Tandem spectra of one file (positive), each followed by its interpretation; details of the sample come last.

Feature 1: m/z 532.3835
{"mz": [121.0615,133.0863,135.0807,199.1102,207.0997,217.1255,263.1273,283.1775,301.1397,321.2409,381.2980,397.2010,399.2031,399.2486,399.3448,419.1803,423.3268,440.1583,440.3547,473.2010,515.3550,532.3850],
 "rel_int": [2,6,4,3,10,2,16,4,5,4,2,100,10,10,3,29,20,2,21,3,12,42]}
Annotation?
Best ion formula, uncertain: C28H54NO8+. This scan alone may not settle the call. Much of the strong signal is not assigned to this ion. It comes off at 1.2 min.

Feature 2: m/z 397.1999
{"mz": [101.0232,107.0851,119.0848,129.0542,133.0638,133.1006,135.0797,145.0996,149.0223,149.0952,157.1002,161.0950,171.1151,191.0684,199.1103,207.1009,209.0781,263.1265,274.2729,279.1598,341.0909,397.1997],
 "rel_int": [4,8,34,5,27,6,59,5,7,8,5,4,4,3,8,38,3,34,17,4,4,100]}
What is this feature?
Best ion formula, uncertain: C24H29O5+. Estimated probability 0.58. It comes off at 1.1 min.
Peak assignments: 101.0232 C4H5O3+; 107.0851 C8H11+; 119.0848 C9H11+; 129.0542 C6H9O3+; 133.0638 C9H9O+; 133.1006 C10H13+; 135.0797 C9H11O+; 149.0223 C8H5O3+; 149.0952 C10H13O+; 157.1002 C12H13+; 161.0950 C11H13O+; 199.1103 C14H15O+; 207.1009 C12H15O3+; 263.1265 C15H19O4+; 279.1598 C16H23O4+; 397.1997 C24H29O5+ (precursor)
Chance of each structure for C24H30O6 [M+H-H2O]+: Dimethyldibenzylidene sorbitol, Cc1ccc(C2OC3COC(c4ccc(C)c(C)c4)OC3C(C(O)CO)O2)cc1C: 0.10; Cc1cc(C)cc(C2OC3COC(c4cc(C)cc(C)c4)OC3C(C(O)CO)O2)c1: 0.03; none of these: 0.87

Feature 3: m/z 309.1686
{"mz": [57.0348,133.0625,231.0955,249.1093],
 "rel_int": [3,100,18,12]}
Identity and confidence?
Best ion formula, uncertain: C17H25O5+. This scan alone may not settle the call. Much of the strong signal is not assigned to this ion. It comes off at 1.3 min.

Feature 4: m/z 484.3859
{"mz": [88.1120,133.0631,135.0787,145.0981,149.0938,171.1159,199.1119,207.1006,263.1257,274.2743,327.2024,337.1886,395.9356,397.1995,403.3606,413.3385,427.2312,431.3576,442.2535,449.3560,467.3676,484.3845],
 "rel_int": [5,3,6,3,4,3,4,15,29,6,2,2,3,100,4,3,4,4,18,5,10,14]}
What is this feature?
C24H54NO8+; most likely C24H50O8 as [M+NH4]+. No structure assigned. Much of the strong signal is not assigned to this ion. It comes off at 1.1 min.

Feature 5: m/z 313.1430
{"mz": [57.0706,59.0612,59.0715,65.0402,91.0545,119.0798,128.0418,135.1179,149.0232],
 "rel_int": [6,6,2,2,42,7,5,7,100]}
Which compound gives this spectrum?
[M+H]+ of C19H20O4; probably Benzyl butyl phthalate, CCCCOC(=O)c1ccccc1C(=O)OCc1ccccc1 or a near isomer. Likely class: Benzene and substituted derivatives. Estimated probability 0.82. It comes off at 1.2 min.
Peak assignments: 57.0706 C4H9+; 91.0545 C7H7+; 149.0232 C8H5O3+
Chance of each structure for C19H20O4 [M+H]+: Benzyl butyl phthalate, CCCCOC(=O)c1ccccc1C(=O)OCc1ccccc1: 0.82; none of these: 0.18

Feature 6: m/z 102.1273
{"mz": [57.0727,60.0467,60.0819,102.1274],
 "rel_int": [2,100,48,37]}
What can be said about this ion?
Best ion formula, uncertain: C6H16N+. Much of the strong signal is not assigned to this ion. It comes off at 1.2 min.

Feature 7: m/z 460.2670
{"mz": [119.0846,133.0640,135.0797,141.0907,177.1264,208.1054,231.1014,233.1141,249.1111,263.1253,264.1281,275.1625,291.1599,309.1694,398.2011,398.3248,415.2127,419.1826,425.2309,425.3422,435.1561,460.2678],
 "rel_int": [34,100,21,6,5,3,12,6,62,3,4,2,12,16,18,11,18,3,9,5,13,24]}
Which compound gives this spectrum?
C26H38NO6+; most likely C26H34O6 as [M+NH4]+. No structure assigned. Estimated probability 0.79. It comes off at 1.3 min.
Peak assignments: 119.0846 C9H11+; 133.0640 C9H9O+; 135.0797 C9H11O+; 141.0907 C8H13O2+; 177.1264 C12H17O+; 231.1014 C14H15O3+; 249.1111 C14H17O4+; 291.1599 C17H23O4+; 309.1694 C17H25O5+; 415.2127 C24H31O6+ loss of C2H7N; 425.2309 C26H33O5+ loss of H2O + NH3; 460.2678 C26H38NO6+ (precursor)

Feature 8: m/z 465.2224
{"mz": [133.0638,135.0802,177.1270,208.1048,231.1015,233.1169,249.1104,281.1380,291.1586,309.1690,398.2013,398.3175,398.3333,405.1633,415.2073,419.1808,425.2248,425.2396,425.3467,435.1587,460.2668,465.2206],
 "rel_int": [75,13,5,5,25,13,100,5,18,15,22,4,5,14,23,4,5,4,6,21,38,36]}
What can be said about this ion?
Best ion formula, uncertain: C26H34NaO6+. This scan alone may not settle the call. Estimated probability 0.76. It comes off at 1.3 min.
Peak assignments: 133.0638 C9H9O+; 135.0802 C9H11O+; 177.1270 C12H17O+; 231.1015 C14H15O3+; 233.1169 C14H17O3+; 281.1380 C15H21O5+; 291.1586 C17H23O4+; 309.1690 C17H25O5+; 415.2073 C22H32NaO6+ loss of C4H2; 419.1808 C24H28NaO5+ loss of C2H6O; 465.2206 C26H34NaO6+ (precursor)

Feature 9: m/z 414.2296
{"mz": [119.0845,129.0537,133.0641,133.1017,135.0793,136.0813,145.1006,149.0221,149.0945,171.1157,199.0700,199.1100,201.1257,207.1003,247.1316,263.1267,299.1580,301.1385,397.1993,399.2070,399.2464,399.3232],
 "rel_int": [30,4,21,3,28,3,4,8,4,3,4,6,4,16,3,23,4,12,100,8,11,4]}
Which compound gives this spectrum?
C24H32NO5+; most likely C24H28O5 as [M+NH4]+. No structure assigned. Estimated probability 0.84. It comes off at 1.2 min.
Peak assignments: 119.0845 C9H11+; 133.0641 C9H9O+; 135.0793 C9H11O+; 149.0221 C8H5O3+; 199.1100 C14H15O+; 207.1003 C12H15O3+; 263.1267 C15H19O4+; 397.1993 C24H29O5+ loss of NH3

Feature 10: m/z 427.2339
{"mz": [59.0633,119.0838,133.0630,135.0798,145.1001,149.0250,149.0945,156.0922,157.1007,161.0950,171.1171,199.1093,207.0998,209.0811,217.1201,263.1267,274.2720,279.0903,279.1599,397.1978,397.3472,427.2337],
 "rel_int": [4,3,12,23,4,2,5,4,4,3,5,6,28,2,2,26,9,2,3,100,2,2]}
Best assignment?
Fragments with one fitting formula: 171.1171 C13H15+. Tentative formulas, best first: C23H31N4O4+ 0.12. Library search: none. It comes off at 1.1 min.

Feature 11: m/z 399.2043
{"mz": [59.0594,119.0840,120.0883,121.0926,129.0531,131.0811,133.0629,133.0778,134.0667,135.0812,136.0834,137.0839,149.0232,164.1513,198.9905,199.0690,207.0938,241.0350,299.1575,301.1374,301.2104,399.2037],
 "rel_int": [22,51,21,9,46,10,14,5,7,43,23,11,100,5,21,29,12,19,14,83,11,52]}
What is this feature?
Fragments with one fitting formula: 131.0811 C5H11N2O2+, 59.0594 C2H7N2+. No formula scored well. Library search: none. It comes off at 1.2 min.

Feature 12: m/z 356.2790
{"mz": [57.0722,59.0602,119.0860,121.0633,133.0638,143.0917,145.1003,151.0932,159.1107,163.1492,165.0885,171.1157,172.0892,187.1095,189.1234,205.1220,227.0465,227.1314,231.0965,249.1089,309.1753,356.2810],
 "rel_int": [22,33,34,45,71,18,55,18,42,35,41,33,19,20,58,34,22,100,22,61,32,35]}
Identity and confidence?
Fragments with one fitting formula: 145.1003 C11H13+, 143.0917 C5H11N4O+, 119.0860 C9H11+, 59.0602 C2H7N2+. No formula scored well. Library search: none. It comes off at 1.3 min.

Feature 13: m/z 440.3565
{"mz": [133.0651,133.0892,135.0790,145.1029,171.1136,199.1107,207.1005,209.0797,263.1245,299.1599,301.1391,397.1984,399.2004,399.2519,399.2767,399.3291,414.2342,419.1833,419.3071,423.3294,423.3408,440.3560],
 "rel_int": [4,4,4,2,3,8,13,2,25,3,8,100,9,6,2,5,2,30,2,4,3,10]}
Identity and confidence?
The ion is C22H50NO7+. This scan alone may not settle the call. Much of the strong signal is not assigned to this ion. It comes off at 1.2 min.

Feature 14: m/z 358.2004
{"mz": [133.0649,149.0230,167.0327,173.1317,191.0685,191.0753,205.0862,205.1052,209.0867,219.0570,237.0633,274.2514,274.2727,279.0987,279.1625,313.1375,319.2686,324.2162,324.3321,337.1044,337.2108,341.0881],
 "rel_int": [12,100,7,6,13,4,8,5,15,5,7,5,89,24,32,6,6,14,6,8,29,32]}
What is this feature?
The ion is C21H28NO4+. Much of the strong signal is not assigned to this ion. It comes off at 1.1 min.

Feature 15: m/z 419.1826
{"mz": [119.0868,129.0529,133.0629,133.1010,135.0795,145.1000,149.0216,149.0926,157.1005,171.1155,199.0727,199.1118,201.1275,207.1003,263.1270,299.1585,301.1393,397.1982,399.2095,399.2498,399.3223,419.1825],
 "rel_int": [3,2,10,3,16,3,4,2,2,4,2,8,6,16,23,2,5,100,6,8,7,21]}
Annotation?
Best ion formula, uncertain: C24H28NaO5+. Much of the strong signal is not assigned to this ion. It comes off at 1.2 min.

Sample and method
Species: Homo sapiens
Material: plasma
Title: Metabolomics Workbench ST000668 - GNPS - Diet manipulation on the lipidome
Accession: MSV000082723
